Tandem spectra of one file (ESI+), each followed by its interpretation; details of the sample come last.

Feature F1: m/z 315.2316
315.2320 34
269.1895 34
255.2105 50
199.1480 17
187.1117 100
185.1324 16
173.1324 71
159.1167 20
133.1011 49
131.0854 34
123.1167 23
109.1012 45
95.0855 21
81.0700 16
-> [M+H]+ of C21H30O2; a weak lead is Methyl dehydroabietate, COC(=O)C1(C)CCCC2(C)c3ccc(C(C)C)cc3CCC12 or something close to it. It comes off at 5.4 min.
Annotated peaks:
  m/z 315.2320 precursor
  m/z 269.1895 C19H25O+ (C2H6O lost)
  m/z 255.2105 C19H27+ (C2H4O2 lost)
  m/z 199.1480 C15H19+
  m/z 187.1117 C13H15O+
  m/z 185.1324 C14H17+
  m/z 173.1324 C13H17+
  m/z 159.1167 C12H15+
  m/z 133.1011 C10H13+
  m/z 131.0854 C10H11+
  m/z 123.1167 C9H15+
  m/z 109.1012 C8H13+
  m/z 95.0855 C7H11+
  m/z 81.0700 C6H9+
Ranked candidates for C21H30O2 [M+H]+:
  0.41 Methyl dehydroabietate, COC(=O)C1(C)CCCC2(C)c3ccc(C(C)C)cc3CCC12
  0.03 Cc1cc2c(cc1C(C)C)CCC1C(C)(C(=O)O)CCCC21C
  0.56 something else

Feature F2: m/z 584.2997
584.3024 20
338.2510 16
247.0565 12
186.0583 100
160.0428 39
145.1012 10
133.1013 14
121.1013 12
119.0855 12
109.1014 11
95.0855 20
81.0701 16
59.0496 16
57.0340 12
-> Small ions: 145.1012 C11H13+, 133.1013 C10H13+, 119.0855 C9H11+, 109.1014 C8H13+, 95.0855 C7H11+, 81.0701 C6H9+, 59.0496 C3H7O+, 57.0340 C3H5O+. Formula: undetermined. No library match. It comes off at 6.1 min.

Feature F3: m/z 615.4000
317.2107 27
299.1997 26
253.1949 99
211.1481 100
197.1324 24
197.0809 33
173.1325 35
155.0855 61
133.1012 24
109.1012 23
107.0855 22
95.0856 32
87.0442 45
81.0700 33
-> Small ions: 173.1325 C13H17+, 155.0855 C12H11+, 133.1012 C10H13+, 109.1012 C8H13+, 107.0855 C8H11+, 95.0856 C7H11+, 87.0442 C4H7O2+, 81.0700 C6H9+. Ranked ion formulas (unconfirmed): C33H60O8P+ (score 0.22, explains 100%). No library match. It comes off at 5.6 min.

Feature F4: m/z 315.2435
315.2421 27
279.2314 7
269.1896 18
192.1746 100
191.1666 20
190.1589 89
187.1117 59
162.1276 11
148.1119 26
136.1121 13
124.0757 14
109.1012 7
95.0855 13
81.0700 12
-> Small ions: 162.1276 C11H16N+, 148.1119 C10H14N+, 136.1121 C9H14N+, 109.1012 C8H13+, 95.0855 C7H11+, 81.0700 C6H9+. Ranked ion formulas (unconfirmed): C20H31N2O+ (score 0.26, explains 94%). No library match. It comes off at 5.8 min.

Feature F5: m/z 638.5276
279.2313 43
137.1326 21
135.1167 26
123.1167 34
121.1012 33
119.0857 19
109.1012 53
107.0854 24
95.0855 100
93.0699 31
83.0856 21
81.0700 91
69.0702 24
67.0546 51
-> Small ions: 137.1326 C10H17+, 135.1167 C10H15+, 123.1167 C9H15+, 119.0857 C9H11+, 109.1012 C8H13+, 107.0854 C8H11+, 95.0855 C7H11+, 93.0699 C7H9+, 83.0856 C6H11+, 81.0700 C6H9+, 69.0702 C5H9+, 67.0546 C5H7+. Ranked ion formulas (unconfirmed): C38H73NO4P+ (score 0.09, explains 100%). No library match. It comes off at 6.3 min.

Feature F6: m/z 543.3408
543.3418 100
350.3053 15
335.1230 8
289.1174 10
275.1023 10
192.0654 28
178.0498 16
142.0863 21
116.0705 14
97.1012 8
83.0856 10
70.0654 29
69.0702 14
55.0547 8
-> Small ions: 116.0705 C5H10NO2+, 97.1012 C7H13+, 83.0856 C6H11+, 70.0654 C4H8N+, 69.0702 C5H9+, 55.0547 C4H7+. Possible markers: 70.0654 (proline immonium). Ranked ion formulas (unconfirmed): C31H47N2O6+ (score 0.10, explains 100%). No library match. It comes off at 5.9 min.

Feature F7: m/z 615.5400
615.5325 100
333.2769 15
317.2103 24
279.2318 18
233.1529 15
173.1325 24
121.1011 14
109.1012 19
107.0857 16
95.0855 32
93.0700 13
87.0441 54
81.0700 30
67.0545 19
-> Small ions: 173.1325 C13H17+, 109.1012 C8H13+, 107.0857 C8H11+, 95.0855 C7H11+, 93.0700 C7H9+, 87.0441 C4H7O2+, 81.0700 C6H9+, 67.0545 C5H7+. Formula: undetermined. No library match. It comes off at 6.0 min.

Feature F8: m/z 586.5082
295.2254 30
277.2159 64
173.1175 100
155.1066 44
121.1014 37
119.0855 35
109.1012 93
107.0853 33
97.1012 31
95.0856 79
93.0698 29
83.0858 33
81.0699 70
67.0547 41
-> Ion formula probably C34H68NO6+. The call may need more than this one scan. It comes off at 6.3 min.
Annotated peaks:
  m/z 295.2254 C18H31O3+
  m/z 277.2159 C18H29O2+
  m/z 173.1175 C9H17O3+
  m/z 155.1066 C9H15O2+
  m/z 119.0855 C9H11+
  m/z 109.1012 C8H13+
  m/z 107.0853 C8H11+
  m/z 97.1012 C7H13+
  m/z 95.0856 C7H11+
  m/z 93.0698 C7H9+
  m/z 83.0858 C6H11+
  m/z 81.0699 C6H9+
  m/z 67.0547 C5H7+

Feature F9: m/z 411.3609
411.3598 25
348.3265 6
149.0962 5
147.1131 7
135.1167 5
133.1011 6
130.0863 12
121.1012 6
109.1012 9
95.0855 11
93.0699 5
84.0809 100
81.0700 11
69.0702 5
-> Small ions: 135.1167 C10H15+, 133.1011 C10H13+, 109.1012 C8H13+, 95.0855 C7H11+, 93.0699 C7H9+, 84.0809 C5H10N+, 81.0700 C6H9+, 69.0702 C5H9+. Possible markers: 84.0809 (lysine or pipecolate immonium). Ranked ion formulas (unconfirmed): C24H47N2O3+ (score 0.15, explains 100%). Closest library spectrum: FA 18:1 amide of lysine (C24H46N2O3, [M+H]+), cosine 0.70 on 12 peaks; too weak to name it. It comes off at 5.2 min.

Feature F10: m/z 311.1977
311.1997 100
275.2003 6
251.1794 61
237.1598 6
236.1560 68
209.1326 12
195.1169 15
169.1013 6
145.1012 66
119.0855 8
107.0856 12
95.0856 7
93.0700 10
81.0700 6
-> Ion formula probably C21H27O2+. It comes off at 4.4 min.
Annotated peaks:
  m/z 311.1997 precursor
  m/z 251.1794 C19H23+ (C2H4O2 lost)
  m/z 236.1560 C18H20+•
  m/z 209.1326 C16H17+
  m/z 195.1169 C15H15+
  m/z 169.1013 C13H13+
  m/z 145.1012 C11H13+
  m/z 119.0855 C9H11+
  m/z 107.0856 C8H11+
  m/z 95.0856 C7H11+
  m/z 93.0700 C7H9+
  m/z 81.0700 C6H9+

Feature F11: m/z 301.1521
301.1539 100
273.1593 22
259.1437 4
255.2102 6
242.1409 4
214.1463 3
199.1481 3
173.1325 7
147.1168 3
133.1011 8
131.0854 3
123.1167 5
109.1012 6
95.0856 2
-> Ion formula probably C17H21N2O3+. The call may need more than this one scan. It comes off at 5.4 min.
Annotated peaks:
  m/z 301.1539 precursor
  m/z 273.1593 C16H21N2O2+ (CO lost)
  m/z 259.1437 C15H19N2O2+ (C2H2O lost)
  m/z 242.1409 C15H18N2O+•
  m/z 214.1463 C14H18N2+•
  m/z 199.1481 C15H19+
  m/z 173.1325 C13H17+
  m/z 147.1168 C11H15+
  m/z 133.1011 C10H13+
  m/z 131.0854 C10H11+
  m/z 123.1167 C9H15+
  m/z 109.1012 C8H13+
  m/z 95.0856 C7H11+
Ranked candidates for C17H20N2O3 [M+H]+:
  0.10 C=CC1=C(C)C(=O)NC1=Cc1[nH]c(C)c(CCC(=O)O)c1C
  0.90 something else

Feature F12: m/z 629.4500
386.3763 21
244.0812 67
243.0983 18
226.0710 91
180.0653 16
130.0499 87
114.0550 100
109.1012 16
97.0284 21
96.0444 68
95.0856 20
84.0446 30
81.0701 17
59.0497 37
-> Small ions: 130.0499 C5H8NO3+, 114.0550 C5H8NO2+, 109.1012 C8H13+, 95.0856 C7H11+, 84.0446 C4H6NO+, 81.0701 C6H9+, 59.0497 C3H7O+. Possible markers: 84.0446 (glutamate or glutamine fragment). Formula: undetermined. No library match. It comes off at 6.0 min.

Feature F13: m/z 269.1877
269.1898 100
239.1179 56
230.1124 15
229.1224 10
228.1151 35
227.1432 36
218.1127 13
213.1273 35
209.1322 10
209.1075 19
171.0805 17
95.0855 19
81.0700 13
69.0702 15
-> Ion formula probably C19H25O+. A better scan would help confirm this. It comes off at 5.5 min.
Annotated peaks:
  m/z 269.1898 precursor
  m/z 227.1432 C16H19O+ (C3H6 lost)
  m/z 213.1273 C15H17O+ (C4H8 lost)
  m/z 209.1322 C16H17+ (C3H8O lost)
  m/z 171.0805 C12H11O+ (C7H14 lost)
  m/z 95.0855 C7H11+
  m/z 81.0700 C6H9+
  m/z 69.0702 C5H9+

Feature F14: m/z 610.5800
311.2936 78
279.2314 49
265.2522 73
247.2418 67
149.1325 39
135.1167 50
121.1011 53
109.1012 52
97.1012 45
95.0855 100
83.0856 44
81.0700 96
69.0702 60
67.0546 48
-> [M+NH4]+ of C38H72O4; a weak lead is 2-[(Z)-octadec-9-enoyl]oxyethyl octadecanoate, CCCCCCCCC=CCCCCCCCC(=O)OCCOC(=O)CCCCCCCCCCCCCCCCC or something close to it. It comes off at 5.7 min.
Annotated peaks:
  m/z 311.2936 C20H39O2+
  m/z 279.2314 C18H31O2+
  m/z 265.2522 C18H33O+
  m/z 247.2418 C18H31+
  m/z 149.1325 C11H17+
  m/z 135.1167 C10H15+
  m/z 109.1012 C8H13+
  m/z 97.1012 C7H13+
  m/z 95.0855 C7H11+
  m/z 83.0856 C6H11+
  m/z 81.0700 C6H9+
  m/z 69.0702 C5H9+
  m/z 67.0546 C5H7+

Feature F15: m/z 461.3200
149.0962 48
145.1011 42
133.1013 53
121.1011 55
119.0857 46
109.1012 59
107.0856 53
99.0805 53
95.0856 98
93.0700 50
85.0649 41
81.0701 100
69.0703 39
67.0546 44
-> Small ions: 145.1011 C11H13+, 133.1013 C10H13+, 119.0857 C9H11+, 109.1012 C8H13+, 107.0856 C8H11+, 95.0856 C7H11+, 93.0700 C7H9+, 81.0701 C6H9+, 69.0703 C5H9+, 67.0546 C5H7+. Formula: undetermined. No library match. It comes off at 4.3 min.

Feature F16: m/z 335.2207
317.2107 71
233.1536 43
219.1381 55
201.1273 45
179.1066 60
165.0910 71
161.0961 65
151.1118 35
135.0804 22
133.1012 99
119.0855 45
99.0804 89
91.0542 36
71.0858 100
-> Ion formula C20H31O4+; adduct and structure open. A better scan would help confirm this. It comes off at 5.3 min.
Annotated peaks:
  m/z 317.2107 C20H29O3+ (H2O lost)
  m/z 233.1536 C15H21O2+
  m/z 219.1381 C14H19O2+
  m/z 201.1273 C14H17O+
  m/z 179.1066 C11H15O2+
  m/z 165.0910 C10H13O2+
  m/z 161.0961 C11H13O+
  m/z 151.1118 C10H15O+
  m/z 135.0804 C9H11O+
  m/z 133.1012 C10H13+
  m/z 119.0855 C9H11+
  m/z 99.0804 C6H11O+
  m/z 91.0542 C7H7+
  m/z 71.0858 C5H11+

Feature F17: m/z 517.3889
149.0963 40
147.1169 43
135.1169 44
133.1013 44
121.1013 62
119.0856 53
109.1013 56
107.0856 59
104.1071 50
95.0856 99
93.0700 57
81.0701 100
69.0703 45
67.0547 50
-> C32H53O5+; most likely C32H52O5 as [M+H]+. No structure assigned. It comes off at 5.2 min.
Annotated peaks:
  m/z 149.0963 C10H13O+
  m/z 147.1169 C11H15+
  m/z 135.1169 C10H15+
  m/z 133.1013 C10H13+
  m/z 119.0856 C9H11+
  m/z 109.1013 C8H13+
  m/z 107.0856 C8H11+
  m/z 95.0856 C7H11+
  m/z 93.0700 C7H9+
  m/z 81.0701 C6H9+
  m/z 69.0703 C5H9+
  m/z 67.0547 C5H7+

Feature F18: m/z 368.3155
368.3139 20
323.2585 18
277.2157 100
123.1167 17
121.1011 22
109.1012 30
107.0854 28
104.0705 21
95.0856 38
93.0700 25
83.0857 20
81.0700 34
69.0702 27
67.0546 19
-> Ion formula C22H42NO3+; adduct and structure open. It comes off at 5.7 min.
Annotated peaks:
  m/z 368.3139 precursor
  m/z 323.2585 C20H35O3+ (C2H7N lost)
  m/z 123.1167 C9H15+
  m/z 109.1012 C8H13+
  m/z 107.0854 C8H11+
  m/z 104.0705 C4H10NO2+
  m/z 95.0856 C7H11+
  m/z 93.0700 C7H9+
  m/z 83.0857 C6H11+
  m/z 81.0700 C6H9+
  m/z 69.0702 C5H9+
  m/z 67.0546 C5H7+

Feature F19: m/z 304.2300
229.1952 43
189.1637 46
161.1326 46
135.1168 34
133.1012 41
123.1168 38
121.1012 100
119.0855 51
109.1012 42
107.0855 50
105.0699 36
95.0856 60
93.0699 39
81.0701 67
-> Small ions: 95.0856 C7H11+, 93.0699 C7H9+, 81.0701 C6H9+. Ranked ion formulas (unconfirmed): C16H34NO2S+ (score 0.11, explains 87%). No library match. It comes off at 5.2 min.

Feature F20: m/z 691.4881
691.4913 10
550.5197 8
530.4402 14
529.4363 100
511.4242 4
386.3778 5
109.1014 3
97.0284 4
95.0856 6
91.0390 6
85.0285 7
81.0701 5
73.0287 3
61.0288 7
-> Ion formula probably C39H67N2O8+. It comes off at 5.7 min.
Annotated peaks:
  m/z 691.4913 precursor
  m/z 529.4363 C33H57N2O3+
  m/z 386.3778 C27H48N+
  m/z 97.0284 C5H5O2+
  m/z 95.0856 C7H11+
  m/z 91.0390 C3H7O3+
  m/z 85.0285 C4H5O2+
  m/z 81.0701 C6H9+
  m/z 61.0288 C2H5O2+

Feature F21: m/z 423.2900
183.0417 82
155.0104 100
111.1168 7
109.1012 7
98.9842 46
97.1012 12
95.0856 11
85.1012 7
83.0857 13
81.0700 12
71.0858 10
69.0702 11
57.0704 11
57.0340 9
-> Likely the lipid LPA O-18:1 (C21H43O6P, [M+H]+). It comes off at 6.0 min.
Annotated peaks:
  m/z 183.0417 C5H12O5P+
  m/z 155.0104 C3H8O5P+
  m/z 111.1168 C8H15+
  m/z 109.1012 C8H13+
  m/z 98.9842 H4O4P+
  m/z 97.1012 C7H13+
  m/z 95.0856 C7H11+
  m/z 85.1012 C6H13+
  m/z 83.0857 C6H11+
  m/z 81.0700 C6H9+
  m/z 71.0858 C5H11+
  m/z 69.0702 C5H9+
  m/z 57.0704 C4H9+
  m/z 57.0340 C3H5O+

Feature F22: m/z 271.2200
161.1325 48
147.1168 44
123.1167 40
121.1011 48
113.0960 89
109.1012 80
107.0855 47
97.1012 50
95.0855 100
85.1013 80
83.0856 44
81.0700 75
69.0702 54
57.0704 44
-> Small ions: 123.1167 C9H15+, 109.1012 C8H13+, 97.1012 C7H13+, 95.0855 C7H11+, 85.1013 C6H13+, 83.0856 C6H11+, 81.0700 C6H9+, 69.0702 C5H9+, 57.0704 C4H9+. Formula: undetermined. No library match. It comes off at 5.2 min.

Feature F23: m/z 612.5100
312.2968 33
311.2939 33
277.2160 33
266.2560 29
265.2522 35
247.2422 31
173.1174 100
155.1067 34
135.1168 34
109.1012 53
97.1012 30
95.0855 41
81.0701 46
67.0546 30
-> Small ions: 135.1168 C10H15+, 109.1012 C8H13+, 97.1012 C7H13+, 95.0855 C7H11+, 81.0701 C6H9+, 67.0546 C5H7+. Ranked ion formulas (unconfirmed): C36H71NO4P+ (score 0.10, explains 87%). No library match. It comes off at 6.2 min.

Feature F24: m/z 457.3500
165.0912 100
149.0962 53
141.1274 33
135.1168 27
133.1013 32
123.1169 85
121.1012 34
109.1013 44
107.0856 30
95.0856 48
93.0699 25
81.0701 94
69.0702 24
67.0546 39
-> Small ions: 135.1168 C10H15+, 133.1013 C10H13+, 123.1169 C9H15+, 109.1013 C8H13+, 107.0856 C8H11+, 95.0856 C7H11+, 93.0699 C7H9+, 81.0701 C6H9+, 69.0702 C5H9+, 67.0546 C5H7+. Ranked ion formulas (unconfirmed): C26H49O6+ (score 0.44, explains 100%). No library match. It comes off at 5.2 min.

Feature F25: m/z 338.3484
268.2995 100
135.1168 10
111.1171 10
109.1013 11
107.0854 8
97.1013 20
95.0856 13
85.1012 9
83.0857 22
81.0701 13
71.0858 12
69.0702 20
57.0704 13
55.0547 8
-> Small ions: 135.1168 C10H15+, 111.1171 C8H15+, 109.1013 C8H13+, 107.0854 C8H11+, 97.1013 C7H13+, 95.0856 C7H11+, 85.1012 C6H13+, 83.0857 C6H11+, 81.0701 C6H9+, 71.0858 C5H11+, 69.0702 C5H9+, 57.0704 C4H9+, 55.0547 C4H7+. Formula: undetermined. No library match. It comes off at 5.8 min.

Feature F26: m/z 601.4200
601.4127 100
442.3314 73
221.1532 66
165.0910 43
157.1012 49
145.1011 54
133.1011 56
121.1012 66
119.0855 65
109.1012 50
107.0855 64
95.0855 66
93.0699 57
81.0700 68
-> Small ions: 157.1012 C12H13+, 145.1011 C11H13+, 133.1011 C10H13+, 119.0855 C9H11+, 109.1012 C8H13+, 107.0855 C8H11+, 95.0855 C7H11+, 93.0699 C7H9+, 81.0700 C6H9+. Ranked ion formulas (unconfirmed): C35H57N2O6+ (score 0.10, explains 100%). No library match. It comes off at 5.6 min.

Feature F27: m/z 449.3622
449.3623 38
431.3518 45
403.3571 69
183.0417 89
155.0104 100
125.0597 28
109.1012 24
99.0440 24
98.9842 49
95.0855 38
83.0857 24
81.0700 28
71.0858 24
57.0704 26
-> Ion formula C28H49O4+; adduct and structure open. It comes off at 6.0 min.
Annotated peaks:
  m/z 449.3623 precursor
  m/z 431.3518 C28H47O3+ (H2O lost)
  m/z 403.3571 C27H47O2+ (CH2O2 lost)
  m/z 125.0597 C7H9O2+
  m/z 109.1012 C8H13+
  m/z 99.0440 C5H7O2+
  m/z 95.0855 C7H11+
  m/z 83.0857 C6H11+
  m/z 81.0700 C6H9+
  m/z 71.0858 C5H11+
  m/z 57.0704 C4H9+
Ranked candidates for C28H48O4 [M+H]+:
  0.19 CC(=O)C1(O)C(C)=C(C)C(=O)C12CCC(CCCC(C)CCCC(C)CCCC(C)C)O2
  0.81 something else

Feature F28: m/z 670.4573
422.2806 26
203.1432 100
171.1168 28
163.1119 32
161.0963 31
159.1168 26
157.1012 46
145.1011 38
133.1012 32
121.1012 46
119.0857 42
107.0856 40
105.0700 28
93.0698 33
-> Small ions: 171.1168 C13H15+, 159.1168 C12H15+, 157.1012 C12H13+, 145.1011 C11H13+, 133.1012 C10H13+, 119.0857 C9H11+, 107.0856 C8H11+, 105.0700 C8H9+, 93.0698 C7H9+. Formula: undetermined. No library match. It comes off at 5.9 min.

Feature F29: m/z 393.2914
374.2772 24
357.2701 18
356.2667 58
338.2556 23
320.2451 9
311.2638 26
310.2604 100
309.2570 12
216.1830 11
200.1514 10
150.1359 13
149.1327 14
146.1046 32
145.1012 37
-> Small ions: 149.1327 C11H17+, 145.1012 C11H13+. Formula: undetermined. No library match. It comes off at 4.7 min.

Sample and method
Organism or sample type: Homo sapiens
MS platform: Q Exactive
Study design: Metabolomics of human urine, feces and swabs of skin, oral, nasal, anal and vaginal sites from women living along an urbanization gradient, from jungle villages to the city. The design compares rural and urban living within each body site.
Extract: ethanol-water (9:1)
Method: C18 positive ESI, Q Exactive
Material: feces
Clinical group: healthy
Project: Amerindians UrbanizationGradient
